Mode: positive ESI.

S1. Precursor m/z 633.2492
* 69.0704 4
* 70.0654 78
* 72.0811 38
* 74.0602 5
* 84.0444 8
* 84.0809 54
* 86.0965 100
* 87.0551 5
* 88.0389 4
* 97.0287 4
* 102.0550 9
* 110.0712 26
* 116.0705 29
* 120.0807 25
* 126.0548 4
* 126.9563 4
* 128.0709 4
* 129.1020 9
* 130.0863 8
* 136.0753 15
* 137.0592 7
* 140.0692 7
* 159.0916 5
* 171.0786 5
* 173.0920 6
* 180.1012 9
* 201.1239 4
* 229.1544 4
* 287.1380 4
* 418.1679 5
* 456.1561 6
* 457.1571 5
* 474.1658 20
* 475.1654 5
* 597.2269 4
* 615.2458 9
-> By mass alone: 159.0916 C10H11N2+, 120.0807 C8H10N+, 116.0705 C5H10NO2+, 102.0550 C4H8NO2+, 86.0965 C5H12N+, 84.0809 C5H10N+, 84.0444 C4H6NO+, 72.0811 C4H10N+, 70.0654 C4H8N+. No confident formula. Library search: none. Eluted at 2.9 min.

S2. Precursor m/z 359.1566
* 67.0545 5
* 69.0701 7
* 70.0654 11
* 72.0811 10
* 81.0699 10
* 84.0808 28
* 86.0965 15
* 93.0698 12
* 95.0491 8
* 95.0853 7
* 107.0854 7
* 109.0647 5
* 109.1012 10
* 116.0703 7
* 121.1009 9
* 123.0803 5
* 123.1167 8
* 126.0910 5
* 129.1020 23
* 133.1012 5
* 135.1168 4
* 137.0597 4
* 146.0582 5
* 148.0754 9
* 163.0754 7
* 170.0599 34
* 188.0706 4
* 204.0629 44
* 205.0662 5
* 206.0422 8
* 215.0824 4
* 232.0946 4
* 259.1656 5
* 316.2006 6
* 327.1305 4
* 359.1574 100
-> Tentative composition C17H24N2NaO5+. This scan alone may not settle the call. Eluted at 2.8 min.
Peaks:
  67.0545 C5H7+
  69.0701 C5H9+
  70.0654 C4H8N+
  72.0811 C4H10N+
  81.0699 C6H9+
  84.0808 C5H10N+
  86.0965 C5H12N+
  93.0698 C7H9+
  95.0491 C6H7O+
  95.0853 C7H11+
  107.0854 C8H11+
  109.0647 C7H9O+
  109.1012 C8H13+
  116.0703 C5H10NO2+
  121.1009 C9H13+
  123.0803 C8H11O+
  123.1167 C9H15+
  126.0910 C7H12NO+
  129.1020 C6H13N2O+
  133.1012 C10H13+
  135.1168 C10H15+
  137.0597 C8H9O2+
  146.0582 C7H9NNaO+
  148.0754 C9H10NO+
  163.0754 C10H11O2+ (C7H13N2NaO3 lost)
  170.0599 C11H8NO+ (C6H16NNaO4 lost)
  188.0706 C11H10NO2+ (C6H14NNaO3 lost)
  204.0629 C9H11NNaO3+ (C8H13NO2 lost)
  206.0422 C8H9NNaO4+ (C9H15NO lost)
  232.0946 C11H15NNaO3+ (C6H9NO2 lost)
  327.1305 C16H20N2NaO4+ (CH4O lost)
  359.1574 C17H24N2NaO5+ (precursor)

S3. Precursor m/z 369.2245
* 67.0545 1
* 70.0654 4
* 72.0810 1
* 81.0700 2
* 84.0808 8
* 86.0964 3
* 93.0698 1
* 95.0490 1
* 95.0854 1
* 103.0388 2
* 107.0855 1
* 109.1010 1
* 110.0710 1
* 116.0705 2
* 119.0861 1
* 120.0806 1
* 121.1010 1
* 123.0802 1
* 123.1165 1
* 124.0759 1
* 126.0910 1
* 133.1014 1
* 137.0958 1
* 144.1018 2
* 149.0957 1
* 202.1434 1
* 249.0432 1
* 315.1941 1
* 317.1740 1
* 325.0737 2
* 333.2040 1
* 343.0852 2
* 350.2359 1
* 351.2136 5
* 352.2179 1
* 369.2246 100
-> Mass differences fit H2O to 351.2136. By mass alone: 133.1014 C10H13+, 124.0759 C7H10NO+, 123.1165 C9H15+, 121.1010 C9H13+, 120.0806 C8H10N+, 119.0861 C9H11+, 116.0705 C5H10NO2+, 110.0710 C5H8N3+, 109.1010 C8H13+, 107.0855 C8H11+, 103.0388 C4H7O3+, 95.0854 C7H11+, 93.0698 C7H9+, 86.0964 C5H12N+, 84.0808 C5H10N+, 81.0700 C6H9+, 72.0810 C4H10N+, 70.0654 C4H8N+, 67.0545 C5H7+. Ranked ion formulas (unconfirmed): C16H29N6O4+ 0.09. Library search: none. Eluted at 2.8 min.

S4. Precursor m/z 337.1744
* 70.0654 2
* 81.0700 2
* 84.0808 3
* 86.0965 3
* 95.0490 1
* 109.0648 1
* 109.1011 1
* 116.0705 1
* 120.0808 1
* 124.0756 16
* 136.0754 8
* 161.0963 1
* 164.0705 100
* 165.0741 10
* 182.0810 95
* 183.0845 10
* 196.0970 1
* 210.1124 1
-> Tentative composition C17H25N2O5+. This ion alone may not settle the call. Eluted at 2.8 min.
Peaks:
  124.0756 C7H10NO+
  136.0754 C8H10NO+
  164.0705 C9H10NO2+ (C8H15NO3 lost)
  182.0810 C9H12NO3+ (C8H13NO2 lost)

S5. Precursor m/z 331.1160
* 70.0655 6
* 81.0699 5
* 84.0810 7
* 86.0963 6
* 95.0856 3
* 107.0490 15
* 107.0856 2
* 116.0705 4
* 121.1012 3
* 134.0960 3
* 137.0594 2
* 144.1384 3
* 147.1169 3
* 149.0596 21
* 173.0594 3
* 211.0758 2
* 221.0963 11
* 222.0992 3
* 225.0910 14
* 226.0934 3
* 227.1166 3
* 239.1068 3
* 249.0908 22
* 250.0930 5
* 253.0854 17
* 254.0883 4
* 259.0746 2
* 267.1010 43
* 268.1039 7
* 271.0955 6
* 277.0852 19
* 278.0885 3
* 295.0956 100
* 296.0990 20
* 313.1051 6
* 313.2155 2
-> C18H19O6+; most likely C18H18O6 as [M+H]+. No structure assigned. Eluted at 2.9 min.
Peaks:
  81.0699 C6H9+
  107.0490 C7H7O+
  149.0596 C9H9O2+ (C9H10O4 lost)
  221.0963 C16H13O+ (C2H6O5 lost)
  225.0910 C15H13O2+ (C3H6O4 lost)
  249.0908 C17H13O2+ (CH6O4 lost)
  253.0854 C16H13O3+ (C2H6O3 lost)
  267.1010 C17H15O3+ (CH2O2 + H2O lost)
  271.0955 C16H15O4+ (C2H4O2 lost)
  277.0852 C18H13O3+ (3 H2O lost)
  295.0956 C18H15O4+ (2 H2O lost)
  313.1051 C18H17O5+ (H2O lost)
Possible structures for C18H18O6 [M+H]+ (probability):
  O=C(O)CCc1ccc(O)c(-c2cc(CCC(=O)O)ccc2O)c1, p=26%
  O=C(O)CCc1ccc(Oc2cc(CCC(=O)O)ccc2O)cc1, p=8%
  other, p=66%

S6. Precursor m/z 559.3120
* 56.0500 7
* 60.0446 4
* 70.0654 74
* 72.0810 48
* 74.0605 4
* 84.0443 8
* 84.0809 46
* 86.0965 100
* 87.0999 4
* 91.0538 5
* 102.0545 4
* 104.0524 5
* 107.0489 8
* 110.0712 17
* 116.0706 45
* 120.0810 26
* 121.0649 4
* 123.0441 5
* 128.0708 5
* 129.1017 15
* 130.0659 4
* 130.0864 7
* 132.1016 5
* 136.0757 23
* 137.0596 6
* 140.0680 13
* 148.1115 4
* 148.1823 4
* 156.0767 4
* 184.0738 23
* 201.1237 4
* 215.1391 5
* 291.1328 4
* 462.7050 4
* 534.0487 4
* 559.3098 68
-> By mass alone: 120.0810 C8H10N+, 116.0706 C5H10NO2+, 91.0538 C7H7+, 86.0965 C5H12N+, 84.0809 C5H10N+, 84.0443 C4H6NO+, 72.0810 C4H10N+, 70.0654 C4H8N+, 56.0500 C3H6N+. No confident formula. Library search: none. Eluted at 2.9 min.

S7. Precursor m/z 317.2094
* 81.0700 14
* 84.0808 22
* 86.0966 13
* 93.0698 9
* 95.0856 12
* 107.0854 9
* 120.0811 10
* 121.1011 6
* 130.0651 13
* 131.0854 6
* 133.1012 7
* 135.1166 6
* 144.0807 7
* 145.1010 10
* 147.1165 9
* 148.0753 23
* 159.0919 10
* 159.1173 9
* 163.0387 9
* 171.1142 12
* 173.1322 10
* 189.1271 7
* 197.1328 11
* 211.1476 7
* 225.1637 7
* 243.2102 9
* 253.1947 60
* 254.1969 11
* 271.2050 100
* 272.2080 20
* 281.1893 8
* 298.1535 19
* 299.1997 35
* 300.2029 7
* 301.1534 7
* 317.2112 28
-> Mass differences fit H2O to 299.1997, CH2O2 to 271.2050, CH2O2 + H2O to 253.1947. By mass alone: 173.1322 C13H17+, 147.1165 C11H15+, 145.1010 C11H13+, 135.1166 C10H15+, 133.1012 C10H13+, 131.0854 C10H11+, 121.1011 C9H13+, 107.0854 C8H11+, 95.0856 C7H11+, 93.0698 C7H9+, 86.0966 C5H12N+, 84.0808 C5H10N+, 81.0700 C6H9+. No confident formula. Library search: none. Eluted at 2.8 min.

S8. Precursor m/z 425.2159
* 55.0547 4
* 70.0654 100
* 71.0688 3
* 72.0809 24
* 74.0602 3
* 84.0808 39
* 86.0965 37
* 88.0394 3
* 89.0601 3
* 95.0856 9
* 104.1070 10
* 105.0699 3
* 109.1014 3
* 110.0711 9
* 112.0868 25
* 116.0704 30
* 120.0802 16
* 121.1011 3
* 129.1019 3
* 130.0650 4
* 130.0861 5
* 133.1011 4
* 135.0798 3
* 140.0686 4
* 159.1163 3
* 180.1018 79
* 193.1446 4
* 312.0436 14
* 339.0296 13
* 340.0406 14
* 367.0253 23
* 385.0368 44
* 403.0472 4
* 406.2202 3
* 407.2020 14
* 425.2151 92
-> By mass alone: 120.0802 C8H10N+, 116.0704 C5H10NO2+, 104.1070 C5H14NO+, 95.0856 C7H11+, 86.0965 C5H12N+, 84.0808 C5H10N+, 72.0809 C4H10N+, 70.0654 C4H8N+. No confident formula. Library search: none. Eluted at 2.8 min.

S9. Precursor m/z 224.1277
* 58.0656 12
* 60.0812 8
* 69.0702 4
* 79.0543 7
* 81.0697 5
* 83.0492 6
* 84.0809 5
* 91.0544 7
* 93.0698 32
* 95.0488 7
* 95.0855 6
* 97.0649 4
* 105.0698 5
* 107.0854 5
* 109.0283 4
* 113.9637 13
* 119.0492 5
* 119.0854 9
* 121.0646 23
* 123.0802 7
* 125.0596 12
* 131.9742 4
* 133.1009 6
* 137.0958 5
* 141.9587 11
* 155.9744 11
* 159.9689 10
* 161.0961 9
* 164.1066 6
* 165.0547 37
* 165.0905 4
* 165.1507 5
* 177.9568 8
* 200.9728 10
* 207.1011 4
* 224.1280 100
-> Tentative composition C12H18NO3+. Eluted at 2.9 min.
Peaks:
  58.0656 C3H8N+ (C9H10O3 lost)
  60.0812 C3H10N+ (C9H8O3 lost)
  69.0702 C5H9+ (C7H9NO3 lost)
  79.0543 C6H7+ (C6H11NO3 lost)
  81.0697 C6H9+ (C6H9NO3 lost)
  83.0492 C5H7O+ (C7H11NO2 lost)
  84.0809 C5H10N+ (C7H8O3 lost)
  91.0544 C7H7+ (C5H11NO3 lost)
  93.0698 C7H9+ (C5H9NO3 lost)
  95.0488 C6H7O+ (C6H11NO2 lost)
  95.0855 C7H11+ (C5H7NO3 lost)
  97.0649 C6H9O+ (C6H9NO2 lost)
  105.0698 C8H9+ (C4H9NO3 lost)
  107.0854 C8H11+ (C4H7NO3 lost)
  109.0283 C6H5O2+ (C6H13NO lost)
  119.0492 C8H7O+ (C4H11NO2 lost)
  119.0854 C9H11+ (C3H7NO3 lost)
  121.0646 C8H9O+ (C4H9NO2 lost)
  123.0802 C8H11O+ (C4H7NO2 lost)
  125.0596 C7H9O2+ (C5H9NO lost)
  133.1009 C10H13+ (C2H5NO3 lost)
  137.0958 C9H13O+ (C3H5NO2 lost)
  161.0961 C11H13O+ (CH5NO2 lost)
  164.1066 C10H14NO+ (C2H4O2 lost)
  165.0547 C9H9O3+ (C3H9N lost)
  165.0905 C10H13O2+ (C2H5NO lost)
  207.1011 C12H15O3+ (NH3 lost)
  224.1280 C12H18NO3+ (precursor)

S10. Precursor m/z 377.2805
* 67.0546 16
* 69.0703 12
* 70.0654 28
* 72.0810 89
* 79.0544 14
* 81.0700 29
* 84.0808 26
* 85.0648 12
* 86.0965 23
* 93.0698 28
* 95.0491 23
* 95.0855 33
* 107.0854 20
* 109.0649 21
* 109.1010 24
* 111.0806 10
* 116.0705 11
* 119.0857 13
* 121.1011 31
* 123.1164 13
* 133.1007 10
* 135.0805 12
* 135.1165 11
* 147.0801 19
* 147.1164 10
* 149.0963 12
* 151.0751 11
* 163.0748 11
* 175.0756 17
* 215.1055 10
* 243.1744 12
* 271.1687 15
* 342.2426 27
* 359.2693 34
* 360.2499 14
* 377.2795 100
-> Tentative composition C22H37N2O3+. Eluted at 2.8 min.
Peaks:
  67.0546 C5H7+
  69.0703 C5H9+
  70.0654 C4H8N+
  72.0810 C4H10N+
  79.0544 C6H7+
  81.0700 C6H9+
  84.0808 C5H10N+
  85.0648 C5H9O+
  86.0965 C5H12N+
  93.0698 C7H9+
  95.0491 C6H7O+
  95.0855 C7H11+
  107.0854 C8H11+
  109.0649 C7H9O+
  109.1010 C8H13+
  111.0806 C7H11O+
  116.0705 C5H10NO2+
  119.0857 C9H11+
  121.1011 C9H13+
  123.1164 C9H15+
  133.1007 C10H13+
  135.0805 C9H11O+
  135.1165 C10H15+
  147.0801 C10H11O+
  147.1164 C11H15+
  149.0963 C10H13O+
  151.0751 C9H11O2+
  163.0748 C10H11O2+
  175.0756 C11H11O2+
  243.1744 C17H23O+ (C5H14N2O2 lost)
  342.2426 C22H32NO2+ (H2O + NH3 lost)
  359.2693 C22H35N2O2+ (H2O lost)
  377.2795 C22H37N2O3+ (precursor)

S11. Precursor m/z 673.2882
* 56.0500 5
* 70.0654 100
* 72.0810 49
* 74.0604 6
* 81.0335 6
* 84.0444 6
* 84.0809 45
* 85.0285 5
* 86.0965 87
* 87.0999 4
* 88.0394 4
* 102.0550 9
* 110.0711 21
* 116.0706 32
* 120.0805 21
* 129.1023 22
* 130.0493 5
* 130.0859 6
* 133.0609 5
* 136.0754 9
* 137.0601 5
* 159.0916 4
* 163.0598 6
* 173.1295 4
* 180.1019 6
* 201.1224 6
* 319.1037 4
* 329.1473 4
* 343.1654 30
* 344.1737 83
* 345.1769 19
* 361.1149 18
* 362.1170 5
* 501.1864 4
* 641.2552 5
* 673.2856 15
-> By mass alone: 120.0805 C8H10N+, 116.0706 C5H10NO2+, 102.0550 C4H8NO2+, 86.0965 C5H12N+, 85.0285 C4H5O2+, 84.0809 C5H10N+, 84.0444 C4H6NO+, 74.0604 C3H8NO+, 72.0810 C4H10N+, 70.0654 C4H8N+. No confident formula. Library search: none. Eluted at 2.9 min.

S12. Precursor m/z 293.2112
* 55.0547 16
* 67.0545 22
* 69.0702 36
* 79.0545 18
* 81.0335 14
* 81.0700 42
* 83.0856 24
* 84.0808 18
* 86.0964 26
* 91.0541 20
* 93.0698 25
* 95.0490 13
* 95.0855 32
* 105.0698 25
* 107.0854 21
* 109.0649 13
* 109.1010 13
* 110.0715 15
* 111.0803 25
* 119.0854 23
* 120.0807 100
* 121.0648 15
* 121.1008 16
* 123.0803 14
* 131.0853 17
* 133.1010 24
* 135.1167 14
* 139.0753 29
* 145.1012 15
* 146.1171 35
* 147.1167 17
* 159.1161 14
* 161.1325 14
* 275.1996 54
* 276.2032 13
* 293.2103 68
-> By mass alone: 161.1325 C12H17+, 159.1161 C12H15+, 147.1167 C11H15+, 145.1012 C11H13+, 135.1167 C10H15+, 133.1010 C10H13+, 131.0853 C10H11+, 121.1008 C9H13+, 119.0854 C9H11+, 109.1010 C8H13+, 109.0649 C7H9O+, 107.0854 C8H11+, 105.0698 C8H9+, 95.0855 C7H11+, 93.0698 C7H9+, 91.0541 C7H7+, 86.0964 C5H12N+, 84.0808 C5H10N+, 83.0856 C6H11+, 81.0700 C6H9+, 79.0545 C6H7+, 69.0702 C5H9+, 67.0545 C5H7+, 55.0547 C4H7+. No confident formula. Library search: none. Eluted at 2.8 min.

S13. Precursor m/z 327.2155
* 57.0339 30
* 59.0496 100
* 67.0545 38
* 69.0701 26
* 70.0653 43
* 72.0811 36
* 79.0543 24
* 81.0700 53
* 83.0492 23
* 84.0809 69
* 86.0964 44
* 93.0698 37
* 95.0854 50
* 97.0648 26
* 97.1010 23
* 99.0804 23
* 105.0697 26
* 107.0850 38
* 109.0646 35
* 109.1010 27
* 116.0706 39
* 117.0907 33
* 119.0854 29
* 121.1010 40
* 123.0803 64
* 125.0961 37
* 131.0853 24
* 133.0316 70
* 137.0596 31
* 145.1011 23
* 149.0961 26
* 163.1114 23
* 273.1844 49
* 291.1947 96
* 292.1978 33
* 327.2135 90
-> Mass differences fit 2 H2O to 291.1947, 3 H2O to 273.1844. By mass alone: 145.1011 C11H13+, 131.0853 C10H11+, 121.1010 C9H13+, 119.0854 C9H11+, 116.0706 C5H10NO2+, 109.1010 C8H13+, 107.0850 C8H11+, 105.0697 C8H9+, 97.1010 C7H13+, 95.0854 C7H11+, 93.0698 C7H9+, 86.0964 C5H12N+, 84.0809 C5H10N+, 81.0700 C6H9+, 79.0543 C6H7+, 72.0811 C4H10N+, 70.0653 C4H8N+, 69.0701 C5H9+, 67.0545 C5H7+, 59.0496 C3H7O+, 57.0339 C3H5O+. No confident formula. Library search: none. Eluted at 2.9 min.

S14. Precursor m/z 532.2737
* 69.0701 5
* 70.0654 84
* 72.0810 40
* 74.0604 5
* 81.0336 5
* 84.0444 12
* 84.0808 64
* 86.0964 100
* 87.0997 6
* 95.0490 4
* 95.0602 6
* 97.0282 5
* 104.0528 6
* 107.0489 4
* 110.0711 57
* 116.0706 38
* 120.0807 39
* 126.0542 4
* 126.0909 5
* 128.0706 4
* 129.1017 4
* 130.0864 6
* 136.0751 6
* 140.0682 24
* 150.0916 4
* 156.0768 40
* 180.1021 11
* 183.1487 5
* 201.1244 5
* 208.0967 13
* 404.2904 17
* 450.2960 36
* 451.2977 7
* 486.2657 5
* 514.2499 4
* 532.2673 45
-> C26H38N5O7+; most likely C26H37N5O7 as [M+H]+. No structure assigned. Likely class: Polypeptides. This scan alone may not settle the call. Eluted at 2.8 min.
Peaks:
  69.0701 C5H9+
  70.0654 C4H8N+
  72.0810 C4H10N+
  74.0604 C3H8NO+
  81.0336 C5H5O+
  84.0444 C4H6NO+
  84.0808 C5H10N+
  86.0964 C5H12N+
  95.0602 C5H7N2+
  97.0282 C5H5O2+
  110.0711 C5H8N3+
  116.0706 C5H10NO2+
  120.0807 C8H10N+
  126.0542 C6H8NO2+
  126.0909 C7H12NO+
  128.0706 C6H10NO2+
  136.0751 C8H10NO+
  140.0682 C5H8N4O+•
  150.0916 C9H12NO+
  156.0768 C6H10N3O2+
  180.1021 C10H14NO2+
  183.1487 C10H19N2O+
  201.1244 C9H17N2O3+
  208.0967 C11H14NO3+
  404.2904 C23H38N3O3+ (C3N2O4 lost)

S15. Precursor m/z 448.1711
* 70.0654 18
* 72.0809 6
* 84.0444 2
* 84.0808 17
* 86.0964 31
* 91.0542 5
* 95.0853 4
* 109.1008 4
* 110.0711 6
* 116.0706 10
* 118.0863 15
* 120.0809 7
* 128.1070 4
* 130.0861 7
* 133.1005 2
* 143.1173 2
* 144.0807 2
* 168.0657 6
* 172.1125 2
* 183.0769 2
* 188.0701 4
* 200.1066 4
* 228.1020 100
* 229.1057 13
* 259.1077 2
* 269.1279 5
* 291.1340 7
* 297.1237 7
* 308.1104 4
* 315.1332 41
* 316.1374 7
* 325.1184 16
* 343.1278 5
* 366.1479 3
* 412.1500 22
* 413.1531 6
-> Tentative composition C24H27NNaO6+. This ion alone may not settle the call. Eluted at 2.9 min.
Peaks:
  70.0654 C4H8N+
  72.0809 C4H10N+
  84.0808 C5H10N+
  86.0964 C5H12N+
  91.0542 C7H7+
  95.0853 C7H11+
  116.0706 C5H10NO2+
  118.0863 C5H12NO2+
  120.0809 C8H10N+
  168.0657 C8H10NO3+
  200.1066 C13H14NO+
  228.1020 C14H14NO2+
  291.1340 C18H20NaO2+ (C6H7NO4 lost)
  297.1237 C20H18NaO+ (C4H9NO5 lost)
  325.1184 C21H18NaO2+ (C3H9NO4 lost)

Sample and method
Sample origin: Mus musculus
MS platform: Q Exactive
Study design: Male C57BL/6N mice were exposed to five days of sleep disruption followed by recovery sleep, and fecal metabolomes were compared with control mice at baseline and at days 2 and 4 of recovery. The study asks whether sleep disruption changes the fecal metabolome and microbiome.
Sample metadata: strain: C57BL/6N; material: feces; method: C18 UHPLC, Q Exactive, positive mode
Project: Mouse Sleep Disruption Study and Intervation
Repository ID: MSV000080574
